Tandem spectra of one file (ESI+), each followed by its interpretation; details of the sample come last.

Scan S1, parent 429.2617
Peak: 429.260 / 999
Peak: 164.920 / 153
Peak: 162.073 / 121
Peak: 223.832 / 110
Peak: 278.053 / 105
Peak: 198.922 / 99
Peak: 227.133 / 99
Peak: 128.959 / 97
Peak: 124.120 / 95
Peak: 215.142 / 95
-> Ion formula C24H38NaO5+; adduct and structure open. This scan alone may not settle the call. It comes off at 4.4 min.

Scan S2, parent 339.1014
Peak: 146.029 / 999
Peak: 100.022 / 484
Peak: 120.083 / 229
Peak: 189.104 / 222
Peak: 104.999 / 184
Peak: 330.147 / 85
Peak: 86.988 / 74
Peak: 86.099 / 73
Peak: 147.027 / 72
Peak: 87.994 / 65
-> Tentative composition C15H19N2O5S+. This scan alone may not settle the call. It comes off at 2.9 min.

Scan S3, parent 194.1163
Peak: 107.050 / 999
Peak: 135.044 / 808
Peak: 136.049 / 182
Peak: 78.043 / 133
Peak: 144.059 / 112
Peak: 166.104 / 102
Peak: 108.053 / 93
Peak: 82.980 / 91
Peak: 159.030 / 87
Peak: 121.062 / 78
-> Ion formula C11H16NO2+; adduct and structure open. This scan alone may not settle the call. Estimated probability 0.97. It comes off at 4.0 min.
Annotated peaks: 107.050: C7H7O+ loss of C4H9NO | 135.044: C8H7O2+ loss of C3H9N

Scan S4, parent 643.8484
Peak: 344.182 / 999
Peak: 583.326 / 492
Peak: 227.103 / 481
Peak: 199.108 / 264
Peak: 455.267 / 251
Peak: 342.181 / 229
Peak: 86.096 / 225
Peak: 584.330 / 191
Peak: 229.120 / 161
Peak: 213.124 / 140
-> Fragments with one fitting formula: 86.096 C5H12N+. Formula: undetermined. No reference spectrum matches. It comes off at 3.0 min.

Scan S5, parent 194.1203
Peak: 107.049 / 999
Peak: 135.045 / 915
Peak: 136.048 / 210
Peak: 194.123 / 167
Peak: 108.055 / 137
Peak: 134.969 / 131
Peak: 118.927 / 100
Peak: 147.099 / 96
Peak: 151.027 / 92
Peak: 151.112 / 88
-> Formula: undetermined. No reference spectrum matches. It comes off at 3.9 min.

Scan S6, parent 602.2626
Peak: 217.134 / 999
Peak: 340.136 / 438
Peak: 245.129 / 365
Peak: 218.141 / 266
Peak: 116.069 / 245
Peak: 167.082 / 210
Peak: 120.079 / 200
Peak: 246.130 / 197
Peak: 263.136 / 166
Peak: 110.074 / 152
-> C29H40N5O7S+; most likely C29H39N5O7S as [M+H]+. No structure assigned. This scan alone may not settle the call. Estimated probability 0.85. It comes off at 3.2 min.
Annotated peaks: 167.082: C8H11N2O2+ | 217.134: C13H17N2O+ | 218.141: C11H16N5+ | 245.129: C14H17N2O2+ | 246.130: C15H20NS+ | 340.136: C20H22NO2S+
Chance of each structure for C29H39N5O7S [M+H]+: CSCCC(NC(=O)C1CCC(=O)N1)C(=O)N1CCCC1C(=O)NC(Cc1ccccc1)C(=O)N1CCCC1C(=O)O (in silico) 18% | not listed 82%

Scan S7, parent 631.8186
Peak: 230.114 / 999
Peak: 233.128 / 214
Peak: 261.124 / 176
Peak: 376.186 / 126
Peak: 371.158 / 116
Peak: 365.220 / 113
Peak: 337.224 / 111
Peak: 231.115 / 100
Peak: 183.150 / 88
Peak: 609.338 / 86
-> Formula: undetermined. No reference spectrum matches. It comes off at 2.8 min.

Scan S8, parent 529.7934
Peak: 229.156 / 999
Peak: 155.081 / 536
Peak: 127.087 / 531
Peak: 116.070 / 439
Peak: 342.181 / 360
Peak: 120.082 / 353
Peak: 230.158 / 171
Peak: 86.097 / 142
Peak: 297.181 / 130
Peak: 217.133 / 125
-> Fragments with one fitting formula: 127.087 C6H11N2O+, 120.082 C8H10N+, 116.070 C5H10NO2+, 86.097 C5H12N+. Formula: undetermined. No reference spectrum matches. It comes off at 2.9 min.

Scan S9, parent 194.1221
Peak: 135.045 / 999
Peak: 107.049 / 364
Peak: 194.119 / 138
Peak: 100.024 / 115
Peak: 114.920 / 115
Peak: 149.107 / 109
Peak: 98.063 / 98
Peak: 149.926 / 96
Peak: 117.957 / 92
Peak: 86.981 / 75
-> Formula: undetermined. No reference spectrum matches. It comes off at 4.3 min.

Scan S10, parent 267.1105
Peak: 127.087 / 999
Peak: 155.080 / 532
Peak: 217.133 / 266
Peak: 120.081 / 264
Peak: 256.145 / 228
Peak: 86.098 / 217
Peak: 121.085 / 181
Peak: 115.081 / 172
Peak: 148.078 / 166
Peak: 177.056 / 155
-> Tentative composition C11H15N4O4+. This scan alone may not settle the call. It comes off at 2.8 min.

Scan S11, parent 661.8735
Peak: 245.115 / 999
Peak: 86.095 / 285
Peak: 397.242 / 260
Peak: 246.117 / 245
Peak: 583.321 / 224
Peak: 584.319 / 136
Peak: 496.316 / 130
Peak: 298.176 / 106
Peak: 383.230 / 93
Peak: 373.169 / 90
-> Fragments with one fitting formula: 86.095 C5H12N+. Formula: undetermined. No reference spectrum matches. It comes off at 3.2 min.

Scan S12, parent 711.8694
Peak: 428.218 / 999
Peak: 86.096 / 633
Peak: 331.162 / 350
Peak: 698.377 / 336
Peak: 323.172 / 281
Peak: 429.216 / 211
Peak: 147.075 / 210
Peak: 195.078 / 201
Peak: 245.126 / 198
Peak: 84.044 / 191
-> Fragments with one fitting formula: 86.096 C5H12N+, 84.044 C4H6NO+. Formula: undetermined. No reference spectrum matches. It comes off at 3.2 min.

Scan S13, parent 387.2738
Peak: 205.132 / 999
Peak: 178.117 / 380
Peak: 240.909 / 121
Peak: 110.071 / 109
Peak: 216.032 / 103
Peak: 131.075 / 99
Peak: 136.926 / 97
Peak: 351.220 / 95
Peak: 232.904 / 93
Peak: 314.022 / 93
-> Tentative composition C20H36N4NaO2+. This scan alone may not settle the call. Estimated probability 0.76. It comes off at 3.4 min.
Annotated peaks: 110.071: C5H8N3+ | 205.132: C10H18N2NaO+ loss of C10H18N2O

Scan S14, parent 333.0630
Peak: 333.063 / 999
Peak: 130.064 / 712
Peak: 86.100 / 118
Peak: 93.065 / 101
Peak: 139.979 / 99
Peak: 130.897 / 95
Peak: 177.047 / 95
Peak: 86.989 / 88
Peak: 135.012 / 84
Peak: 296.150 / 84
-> Tentatively Sulfadimethoxine, COc1cc(NS(=O)(=O)c2ccc(N)cc2)nc(OC)n1 (C12H14N4O4S, [M+Na]+). Class: Benzene and substituted derivatives. Another ion of the same compound would help confirm this. Estimated probability 0.52. It comes off at 3.4 min.
Annotated peaks: 86.989: C3H3OS+ | 93.065: C2H9N2O2+ | 130.064: C9H8N+ | 177.047: C7H10N2NaS+ loss of C5H4N2O4 | 333.063: C12H14N4NaO4S+ (precursor)

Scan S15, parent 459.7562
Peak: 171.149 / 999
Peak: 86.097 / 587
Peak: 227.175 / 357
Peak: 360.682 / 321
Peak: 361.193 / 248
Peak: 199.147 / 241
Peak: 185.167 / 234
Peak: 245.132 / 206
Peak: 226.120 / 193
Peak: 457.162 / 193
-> Fragments with one fitting formula: 171.149 C9H19N2O+, 86.097 C5H12N+. Formula: undetermined. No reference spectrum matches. It comes off at 3.0 min.

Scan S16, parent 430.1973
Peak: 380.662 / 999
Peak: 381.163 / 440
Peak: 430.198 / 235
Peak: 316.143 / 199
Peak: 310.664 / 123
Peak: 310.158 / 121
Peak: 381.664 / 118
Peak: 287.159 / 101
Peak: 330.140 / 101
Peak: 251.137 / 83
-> Formula: undetermined. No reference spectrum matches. It comes off at 2.9 min.

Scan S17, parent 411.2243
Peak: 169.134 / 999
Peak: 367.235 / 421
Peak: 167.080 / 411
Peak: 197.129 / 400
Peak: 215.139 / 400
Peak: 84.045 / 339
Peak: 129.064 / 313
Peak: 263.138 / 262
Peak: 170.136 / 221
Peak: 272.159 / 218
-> Tentative composition C19H31N4O6+. This scan alone may not settle the call. Estimated probability 0.78. It comes off at 2.9 min.
Annotated peaks: 169.134: C9H17N2O+ | 197.129: C10H17N2O2+ | 215.139: C10H19N2O3+ loss of C9H12N2O3 | 263.138: C14H19N2O3+ loss of C5H12N2O3 | 272.159: C12H22N3O4+ loss of C7H9NO2 | 367.235: C18H31N4O4+ loss of CO2

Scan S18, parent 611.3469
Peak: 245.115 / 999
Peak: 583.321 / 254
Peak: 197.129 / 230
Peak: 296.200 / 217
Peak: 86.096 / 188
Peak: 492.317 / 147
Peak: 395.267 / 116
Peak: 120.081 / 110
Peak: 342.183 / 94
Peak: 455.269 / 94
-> Fragments with one fitting formula: 120.081 C8H10N+, 86.096 C5H12N+. Formula: undetermined. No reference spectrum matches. It comes off at 3.2 min.

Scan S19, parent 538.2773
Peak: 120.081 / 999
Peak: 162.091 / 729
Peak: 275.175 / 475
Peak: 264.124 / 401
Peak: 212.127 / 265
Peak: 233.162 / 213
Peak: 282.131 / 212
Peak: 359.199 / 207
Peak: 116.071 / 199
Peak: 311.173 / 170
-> C26H40N3O9+; most likely C26H39N3O9 as [M+H]+. No structure assigned. Estimated probability 0.80. It comes off at 3.2 min.
Annotated peaks: 116.071: C5H10NO2+ | 120.081: C8H10N+ | 162.091: C10H12NO+ | 212.127: C11H18NO3+ | 264.124: C14H18NO4+ | 275.175: C16H23N2O2+ | 311.173: C16H25NO5+•
Chance of each structure for C26H39N3O9 [M+H]+: CC(C)CC(NC(=O)C(Cc1ccccc1)NCC(=O)C(O)C(O)C(O)CO)C(=O)N1CCCC1C(=O)O (in silico) 12% | CC(C)CC(NC(=O)C(Cc1ccccc1)NC1OC(CO)C(O)C(O)C1O)C(=O)N1CCCC1C(=O)O (in silico) 3% | not listed 85%

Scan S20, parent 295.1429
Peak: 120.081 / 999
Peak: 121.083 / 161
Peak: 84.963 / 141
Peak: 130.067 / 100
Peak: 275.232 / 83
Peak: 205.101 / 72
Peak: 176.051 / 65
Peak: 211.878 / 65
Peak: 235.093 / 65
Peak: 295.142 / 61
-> C18H19N2O2+; most likely C18H18N2O2 as [M+H]+. No structure assigned. This scan alone may not settle the call. Estimated probability 0.71. It comes off at 3.5 min.
Annotated peaks: 120.081: C8H10N+ loss of C10H9NO2 | 205.101: C16H13+ loss of C2H6N2O2 | 295.142: C18H19N2O2+ (precursor)

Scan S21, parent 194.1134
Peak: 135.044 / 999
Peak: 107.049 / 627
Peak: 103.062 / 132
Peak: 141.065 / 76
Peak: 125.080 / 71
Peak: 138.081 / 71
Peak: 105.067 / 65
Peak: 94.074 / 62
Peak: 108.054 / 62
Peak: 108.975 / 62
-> Formula: undetermined. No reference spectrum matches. It comes off at 4.3 min.

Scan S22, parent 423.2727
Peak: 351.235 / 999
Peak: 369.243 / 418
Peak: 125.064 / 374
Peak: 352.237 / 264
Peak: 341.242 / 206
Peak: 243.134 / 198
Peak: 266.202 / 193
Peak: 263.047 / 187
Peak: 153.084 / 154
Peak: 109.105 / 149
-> Ion formula C24H39O6+; adduct and structure open. This scan alone may not settle the call. Some main peaks are unassigned, so the spectrum may be mixed. It comes off at 4.0 min.

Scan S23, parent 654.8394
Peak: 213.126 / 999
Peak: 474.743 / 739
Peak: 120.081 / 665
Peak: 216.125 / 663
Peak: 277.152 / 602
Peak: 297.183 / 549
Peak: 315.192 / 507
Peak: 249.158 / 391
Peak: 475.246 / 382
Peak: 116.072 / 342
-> Fragments with one fitting formula: 120.081 C8H10N+. Formula: undetermined. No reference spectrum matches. It comes off at 3.0 min.

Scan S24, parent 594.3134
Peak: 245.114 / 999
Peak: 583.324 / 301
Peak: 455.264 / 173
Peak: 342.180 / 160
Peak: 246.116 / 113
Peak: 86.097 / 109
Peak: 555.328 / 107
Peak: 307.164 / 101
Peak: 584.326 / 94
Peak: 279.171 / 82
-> Fragments with one fitting formula: 86.097 C5H12N+. Formula: undetermined. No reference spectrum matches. It comes off at 2.8 min.

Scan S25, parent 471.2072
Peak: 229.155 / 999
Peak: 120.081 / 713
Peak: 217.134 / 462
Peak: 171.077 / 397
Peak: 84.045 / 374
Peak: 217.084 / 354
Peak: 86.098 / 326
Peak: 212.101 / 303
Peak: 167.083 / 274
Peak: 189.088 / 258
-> Fragments with one fitting formula: 120.081 C8H10N+, 84.045 C4H6NO+. Formula: undetermined. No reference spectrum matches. It comes off at 2.9 min.

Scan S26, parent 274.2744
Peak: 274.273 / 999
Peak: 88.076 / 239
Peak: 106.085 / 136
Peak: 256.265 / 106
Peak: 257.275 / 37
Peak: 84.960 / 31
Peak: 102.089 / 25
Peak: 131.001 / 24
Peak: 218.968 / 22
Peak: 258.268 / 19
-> [M+H]+ of C16H35NO2; a weak lead is Lauryldiethanolamine, CCCCCCCCCCCCN(CCO)CCO or something close to it. Estimated probability 0.56. It comes off at 4.4 min.
Annotated peaks: 88.076: C4H10NO+ loss of C12H26O | 256.265: C16H34NO+ loss of H2O | 274.273: C16H36NO2+ (precursor)
Chance of each structure: Lauryldiethanolamine, CCCCCCCCCCCCN(CCO)CCO as [M+H]+ 56% | Palmitic acid, CCCCCCCCCCCCCCCC(=O)O as [M+NH4]+ 19% | not listed 25%

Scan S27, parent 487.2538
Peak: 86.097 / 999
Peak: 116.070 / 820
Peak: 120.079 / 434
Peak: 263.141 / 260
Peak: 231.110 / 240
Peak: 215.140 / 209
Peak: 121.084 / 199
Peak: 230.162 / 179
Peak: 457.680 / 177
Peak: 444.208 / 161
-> Tentative composition C25H35N4O6+. This scan alone may not settle the call. Estimated probability 0.86. It comes off at 3.2 min.
Annotated peaks: 86.097: C5H12N+ | 116.070: C5H10NO2+ | 215.140: C10H19N2O3+ | 263.141: C17H17N3+•

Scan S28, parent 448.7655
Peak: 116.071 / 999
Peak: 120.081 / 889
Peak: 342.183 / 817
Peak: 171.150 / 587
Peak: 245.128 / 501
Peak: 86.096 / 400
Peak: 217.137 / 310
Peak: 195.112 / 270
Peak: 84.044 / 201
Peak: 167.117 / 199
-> Fragments with one fitting formula: 171.150 C9H19N2O+, 120.081 C8H10N+, 116.071 C5H10NO2+, 86.096 C5H12N+, 84.044 C4H6NO+. Formula: undetermined. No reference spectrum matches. It comes off at 2.9 min.

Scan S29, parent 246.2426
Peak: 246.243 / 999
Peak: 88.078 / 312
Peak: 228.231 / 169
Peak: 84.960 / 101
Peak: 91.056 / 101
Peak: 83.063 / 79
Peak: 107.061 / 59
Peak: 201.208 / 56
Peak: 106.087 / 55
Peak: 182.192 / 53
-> Tentative composition C14H32NO2+. It comes off at 3.6 min.

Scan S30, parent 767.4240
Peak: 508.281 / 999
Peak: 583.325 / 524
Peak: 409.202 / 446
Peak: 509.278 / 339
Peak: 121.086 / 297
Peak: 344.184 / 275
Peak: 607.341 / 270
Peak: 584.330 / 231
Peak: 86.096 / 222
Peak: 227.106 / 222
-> Fragments with one fitting formula: 121.086 C5H13O3+, 86.096 C5H12N+. Formula: undetermined. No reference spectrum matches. It comes off at 3.8 min.

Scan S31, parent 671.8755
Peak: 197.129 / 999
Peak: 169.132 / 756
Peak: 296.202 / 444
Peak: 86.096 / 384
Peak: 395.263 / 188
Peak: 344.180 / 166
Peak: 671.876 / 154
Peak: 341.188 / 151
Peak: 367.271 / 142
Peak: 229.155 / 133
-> Fragments with one fitting formula: 86.096 C5H12N+. Formula: undetermined. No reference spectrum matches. It comes off at 3.4 min.

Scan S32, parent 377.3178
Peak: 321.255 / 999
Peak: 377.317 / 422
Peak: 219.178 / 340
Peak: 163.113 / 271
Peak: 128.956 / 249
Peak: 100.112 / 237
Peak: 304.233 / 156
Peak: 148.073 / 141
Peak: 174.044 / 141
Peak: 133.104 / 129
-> Ion formula C23H41N2O2+; adduct and structure open. This scan alone may not settle the call. Some main peaks are unassigned, so the spectrum may be mixed. It comes off at 4.1 min.

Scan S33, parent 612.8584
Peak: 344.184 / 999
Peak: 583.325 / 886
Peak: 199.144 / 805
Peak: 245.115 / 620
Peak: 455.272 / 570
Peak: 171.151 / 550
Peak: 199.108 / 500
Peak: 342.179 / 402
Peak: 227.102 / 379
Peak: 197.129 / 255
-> Formula: undetermined. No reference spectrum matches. It comes off at 3.3 min.

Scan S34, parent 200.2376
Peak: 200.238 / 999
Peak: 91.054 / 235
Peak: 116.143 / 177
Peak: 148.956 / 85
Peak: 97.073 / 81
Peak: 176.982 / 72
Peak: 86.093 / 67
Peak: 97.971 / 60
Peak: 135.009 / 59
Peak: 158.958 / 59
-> Tentative composition C13H30N+. It comes off at 3.8 min.

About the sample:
Sample origin: Bacteroides dorei
Acquired on: maXis
This injection: medium: reinforced clostridial medium with bile salts; time: 72 h anaerobic incubation; material: bacterial culture; strain: Bacteroides dorei CL03T12C01; extract: methanol; method: polar C18 reverse phase, positive ESI, maXis Q-ToF
Title: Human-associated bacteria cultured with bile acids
